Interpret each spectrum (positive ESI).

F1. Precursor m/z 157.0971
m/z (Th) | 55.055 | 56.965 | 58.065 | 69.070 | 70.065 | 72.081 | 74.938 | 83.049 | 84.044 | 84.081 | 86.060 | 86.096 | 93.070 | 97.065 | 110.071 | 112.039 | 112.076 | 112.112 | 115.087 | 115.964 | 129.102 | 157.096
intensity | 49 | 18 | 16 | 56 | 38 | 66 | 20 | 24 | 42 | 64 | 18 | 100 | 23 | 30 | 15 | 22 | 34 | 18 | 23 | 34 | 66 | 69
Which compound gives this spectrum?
Likely formula C7H12N2O2 ([M+H]+, ion C7H13N2O2+). RT 0.8 min.
Peaks: 55.055 C4H7+; 58.065 C3H8N+ loss of C4H5NO2; 69.070 C5H9+ loss of C2H4N2O2; 70.065 C4H8N+ loss of C3H5NO2; 72.081 C4H10N+ loss of C3H3NO2; 83.049 C5H7O+ loss of C2H6N2O; 84.044 C4H6NO+ loss of C3H7NO; 84.081 C5H10N+ loss of C2H3NO2; 86.060 C4H8NO+ loss of C3H5NO; 86.096 C5H12N+ loss of C2HNO2; 97.065 C6H9O+ loss of CH4N2O; 112.039 C5H6NO2+ loss of C2H7N; 112.076 C6H10NO+ loss of CH3NO; 115.087 C5H11N2O+ loss of C2H2O; 129.102 C6H13N2O+ loss of CO; 157.096 precursor

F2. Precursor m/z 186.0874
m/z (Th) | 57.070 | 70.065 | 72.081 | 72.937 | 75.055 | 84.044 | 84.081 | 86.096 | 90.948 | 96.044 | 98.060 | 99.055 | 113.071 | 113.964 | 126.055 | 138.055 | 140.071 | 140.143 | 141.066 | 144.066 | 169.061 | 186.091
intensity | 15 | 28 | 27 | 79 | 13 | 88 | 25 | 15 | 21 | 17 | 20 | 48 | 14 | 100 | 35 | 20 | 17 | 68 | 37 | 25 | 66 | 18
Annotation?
Tentative composition C7H12N3O3+. RT 0.1 min.
Peaks: 57.070 C4H9+; 70.065 C4H8N+; 72.081 C4H10N+; 75.055 C2H7N2O+; 84.044 C4H6NO+; 84.081 C5H10N+; 86.096 C5H12N+ loss of C2N2O3; 96.044 C5H6NO+ loss of C2H6N2O2; 98.060 C5H8NO+ loss of C2H4N2O2; 99.055 C4H7N2O+ loss of C3H5NO2; 113.071 C5H9N2O+ loss of C2H3NO2; 126.055 C6H8NO2+ loss of CH4N2O; 141.066 C6H9N2O2+ loss of CH3NO; 144.066 C6H10NO3+ loss of CH2N2; 169.061 C7H9N2O3+ loss of NH3

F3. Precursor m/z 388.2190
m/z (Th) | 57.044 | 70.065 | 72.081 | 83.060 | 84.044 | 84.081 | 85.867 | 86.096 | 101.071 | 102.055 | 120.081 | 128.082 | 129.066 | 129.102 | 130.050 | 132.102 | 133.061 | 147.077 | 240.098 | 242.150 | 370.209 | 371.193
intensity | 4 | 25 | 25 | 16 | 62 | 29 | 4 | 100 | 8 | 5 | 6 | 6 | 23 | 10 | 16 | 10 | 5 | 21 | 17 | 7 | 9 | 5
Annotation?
[M+H]+ of C16H29N5O6; a weak lead is Gln-Gln-Leu, CC(C)CC(NC(=O)C(CCC(N)=O)NC(=O)C(N)CCC(N)=O)C(=O)O or something close to it. Class: Polypeptides. RT 0.7 min.
Peaks: 70.065 C4H8N+; 72.081 C4H10N+; 83.060 C4H7N2+; 84.044 C4H6NO+; 84.081 C5H10N+; 86.096 C5H12N+; 101.071 C4H9N2O+; 102.055 C4H8NO2+; 120.081 C8H10N+; 128.082 C5H10N3O+; 129.066 C5H9N2O2+; 129.102 C6H13N2O+; 130.050 C5H8NO3+; 132.102 C6H14NO2+; 133.061 C4H9N2O3+; 147.077 C5H11N2O3+; 240.098 C10H14N3O4+; 242.150 C11H20N3O3+; 370.209 C16H28N5O5+ loss of H2O; 371.193 C16H27N4O6+ loss of NH3
Possible structures for C16H29N5O6 [M+H]+ (probability): Gln-Gln-Leu, CC(C)CC(NC(=O)C(CCC(N)=O)NC(=O)C(N)CCC(N)=O)C(=O)O, p=43%; Gln-Gln-Ile, CCC(C)C(NC(=O)C(CCC(N)=O)NC(=O)C(N)CCC(N)=O)C(=O)O, p=10%; not listed, p=47%

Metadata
Source: Mus musculus
MS platform: Q Exactive
Preparation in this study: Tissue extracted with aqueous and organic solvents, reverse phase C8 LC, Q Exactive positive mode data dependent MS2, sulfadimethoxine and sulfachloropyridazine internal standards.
Material: small intestine contents
Method: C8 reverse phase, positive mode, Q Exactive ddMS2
Time: 12 days post infection
Treatment: uninfected control
Project: Mice GIMap Small-Intestine Positive
MassIVE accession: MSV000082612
